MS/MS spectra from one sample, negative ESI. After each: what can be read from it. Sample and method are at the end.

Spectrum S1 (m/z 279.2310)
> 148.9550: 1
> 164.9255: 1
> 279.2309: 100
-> Composition C18H31O2-; not identified further. A better scan would help confirm this. Elutes at 3.6 min. Collision energy 25.

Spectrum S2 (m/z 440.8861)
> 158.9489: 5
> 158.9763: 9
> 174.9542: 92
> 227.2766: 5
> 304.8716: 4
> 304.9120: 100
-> Likely inorganic or metal-containing ion. A better scan would help confirm this. (p = 0.78). Elutes at 3.6 min. Collision energy 25.

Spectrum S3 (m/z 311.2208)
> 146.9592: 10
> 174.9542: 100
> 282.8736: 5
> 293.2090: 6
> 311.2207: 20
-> Best ion formula, uncertain: C18H31O4-. Some main peaks are unassigned, so the spectrum may be mixed. The spectrum may be mixed. Elutes at 3.7 min. Collision energy 25.

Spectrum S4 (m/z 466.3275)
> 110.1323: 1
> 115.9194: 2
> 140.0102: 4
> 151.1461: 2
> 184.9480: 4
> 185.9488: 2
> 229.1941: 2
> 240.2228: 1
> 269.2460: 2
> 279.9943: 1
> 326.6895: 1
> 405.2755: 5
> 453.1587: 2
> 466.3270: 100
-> Composition C23H49NO6P-; not identified further. Elutes at 3.7 min. Collision energy 25.

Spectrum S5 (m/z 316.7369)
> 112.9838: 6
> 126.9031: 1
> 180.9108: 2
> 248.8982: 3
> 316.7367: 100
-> Likely inorganic or metal-containing ion. (p = 0.80). Elutes at 3.7 min. Collision energy 25.

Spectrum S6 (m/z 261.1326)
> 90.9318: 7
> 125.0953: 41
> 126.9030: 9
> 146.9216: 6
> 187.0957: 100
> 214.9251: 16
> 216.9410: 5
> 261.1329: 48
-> Best ion formula, uncertain: C12H21O6-. A better scan would help confirm this. (p = 0.88). Elutes at 3.8 min. Collision energy 25.
Peak formulas, by exact mass: 125.0953 C8H13O- | 187.0957 C9H15O4- | 261.1329 C12H21O6- precursor

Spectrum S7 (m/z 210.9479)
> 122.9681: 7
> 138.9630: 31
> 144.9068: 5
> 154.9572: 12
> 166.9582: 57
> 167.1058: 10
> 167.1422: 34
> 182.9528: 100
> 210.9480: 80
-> Likely inorganic or metal-containing ion. (p = 0.80). Elutes at 3.8 min. Collision energy 25.

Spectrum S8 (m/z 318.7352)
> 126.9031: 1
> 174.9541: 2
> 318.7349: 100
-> Likely inorganic or metal-containing ion. A better scan would help confirm this. (p = 0.78). Elutes at 3.8 min. Collision energy 25.

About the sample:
Acquired on: Thermo Q Exactive Plus Orbitrap
Preparation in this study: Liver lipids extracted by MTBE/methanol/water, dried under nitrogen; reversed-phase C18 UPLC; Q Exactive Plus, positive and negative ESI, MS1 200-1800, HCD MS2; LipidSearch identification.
Sample metadata: method: negative mode, reversed phase C18; run type: pooled QC; chromatography: Reversed phase; ACQUITY UPLC CSH C18 (100 x 2.1mm,1.7um); material: Liver
Data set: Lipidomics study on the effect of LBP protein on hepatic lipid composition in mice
